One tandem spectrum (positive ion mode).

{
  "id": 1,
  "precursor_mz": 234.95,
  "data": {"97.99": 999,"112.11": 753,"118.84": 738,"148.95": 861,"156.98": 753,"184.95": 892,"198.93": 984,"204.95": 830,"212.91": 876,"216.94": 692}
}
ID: Likely inorganic or metal-containing ion. (p = 0.65). Elutes at 1.0 min.

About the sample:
Organism listed for the study: Bryozoan and Tunicates
Acquired on: maXis
Study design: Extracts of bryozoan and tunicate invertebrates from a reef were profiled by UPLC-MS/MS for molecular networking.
Preparation in this study: Invertebrate extracts analysed by UPLC-MS/MS on a maXis instrument.
Material: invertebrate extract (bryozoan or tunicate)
Method: UPLC-MS/MS, maXis
Dataset: Moorea Reef Invertebrate Interactions UPLC MS/MS
